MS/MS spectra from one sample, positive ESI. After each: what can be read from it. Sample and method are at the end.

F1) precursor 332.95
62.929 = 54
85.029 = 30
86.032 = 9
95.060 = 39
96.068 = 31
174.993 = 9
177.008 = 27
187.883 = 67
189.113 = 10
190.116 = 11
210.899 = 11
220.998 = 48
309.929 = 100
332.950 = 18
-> Low-mass fragments fit 95.060 C5H7N2+, 85.029 C4H5O2+. RT = 8.7 min

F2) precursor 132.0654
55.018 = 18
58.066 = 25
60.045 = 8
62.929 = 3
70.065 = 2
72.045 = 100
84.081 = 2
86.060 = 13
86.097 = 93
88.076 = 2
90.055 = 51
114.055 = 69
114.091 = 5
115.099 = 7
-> Low-mass fragments fit 114.055 C5H8NO2+, 90.055 C3H8NO2+, 86.060 C4H8NO+, 72.045 C3H6NO+, 60.045 C2H6NO+, 58.066 C3H8N+, 55.018 C3H3O+. RT = 8.8 min

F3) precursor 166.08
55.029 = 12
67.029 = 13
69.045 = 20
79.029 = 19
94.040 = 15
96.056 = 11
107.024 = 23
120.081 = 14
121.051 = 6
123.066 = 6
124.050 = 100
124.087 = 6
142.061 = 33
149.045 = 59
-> Not annotated. RT = 8.9 min

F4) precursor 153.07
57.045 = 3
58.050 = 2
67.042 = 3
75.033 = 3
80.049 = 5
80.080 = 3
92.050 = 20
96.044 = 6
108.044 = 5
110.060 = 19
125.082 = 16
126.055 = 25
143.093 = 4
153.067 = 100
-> Unknown. RT = 9.1 min

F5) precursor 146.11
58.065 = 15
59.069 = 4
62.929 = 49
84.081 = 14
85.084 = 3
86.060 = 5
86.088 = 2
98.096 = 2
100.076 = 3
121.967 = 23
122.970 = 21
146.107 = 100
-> No confident match or formula. RT = 9.3 min

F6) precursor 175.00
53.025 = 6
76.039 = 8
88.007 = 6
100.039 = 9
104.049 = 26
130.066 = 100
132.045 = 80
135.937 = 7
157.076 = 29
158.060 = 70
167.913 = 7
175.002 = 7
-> No confident match or formula. RT = 9.4 min

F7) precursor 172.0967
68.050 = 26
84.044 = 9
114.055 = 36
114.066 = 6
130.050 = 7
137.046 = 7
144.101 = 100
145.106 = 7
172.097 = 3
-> Low-mass fragments fit 130.050 C5H8NO3+, 114.066 C4H8N3O+, 114.055 C5H8NO2+, 84.044 C4H6NO+, 68.050 C4H6N+. RT = 9.4 min

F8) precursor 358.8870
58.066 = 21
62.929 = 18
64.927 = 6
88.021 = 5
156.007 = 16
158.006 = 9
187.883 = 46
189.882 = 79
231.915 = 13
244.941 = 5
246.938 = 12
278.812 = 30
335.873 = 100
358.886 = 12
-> Likely inorganic or metal-containing ion. RT = 9.7 min

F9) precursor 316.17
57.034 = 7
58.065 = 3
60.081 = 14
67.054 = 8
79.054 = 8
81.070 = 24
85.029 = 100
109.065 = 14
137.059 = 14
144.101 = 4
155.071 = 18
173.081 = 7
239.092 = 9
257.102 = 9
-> Low-mass fragments fit 155.071 C8H11O3+, 109.065 C7H9O+, 85.029 C4H5O2+, 81.070 C6H9+, 79.054 C6H7+, 67.054 C5H7+, 60.081 C3H10N+, 57.034 C3H5O+. RT = 9.7 min

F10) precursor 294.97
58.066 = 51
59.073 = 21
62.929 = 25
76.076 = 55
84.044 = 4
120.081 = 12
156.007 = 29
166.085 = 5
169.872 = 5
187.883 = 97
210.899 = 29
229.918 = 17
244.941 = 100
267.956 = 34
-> Low-mass fragments fit 76.076 C3H10NO+, 58.066 C3H8N+. RT = 9.7 min

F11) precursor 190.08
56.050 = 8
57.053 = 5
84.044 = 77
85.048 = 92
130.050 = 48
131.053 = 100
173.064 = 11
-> Not annotated. RT = 9.8 min

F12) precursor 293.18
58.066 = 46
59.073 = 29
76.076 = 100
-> Low-mass fragments fit 76.076 C3H10NO+, 58.066 C3H8N+. RT = 9.8 min

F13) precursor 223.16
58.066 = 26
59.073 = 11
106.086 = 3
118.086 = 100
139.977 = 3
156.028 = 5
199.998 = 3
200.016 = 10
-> Low-mass fragments fit 58.066 C3H8N+. RT = 9.9 min

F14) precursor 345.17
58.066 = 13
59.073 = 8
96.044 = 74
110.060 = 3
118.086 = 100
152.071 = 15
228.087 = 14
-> Low-mass fragments fit 152.071 C8H10NO2+, 118.086 C5H12NO2+, 96.044 C5H6NO+, 58.066 C3H8N+. RT = 10.0 min

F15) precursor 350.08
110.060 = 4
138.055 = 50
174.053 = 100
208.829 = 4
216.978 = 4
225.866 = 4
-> Low-mass fragments fit 138.055 C7H8NO2+. RT = 10.2 min

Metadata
Species: Homo sapiens
Acquired on: Q Exactive
Run details: method: pHILIC, Q Exactive, positive mode MS/MS; smoking: NonSmoker; clinical group: resistant hypertension patients; material: urine; extract: chloroform/methanol/water (1:3:1)
Title: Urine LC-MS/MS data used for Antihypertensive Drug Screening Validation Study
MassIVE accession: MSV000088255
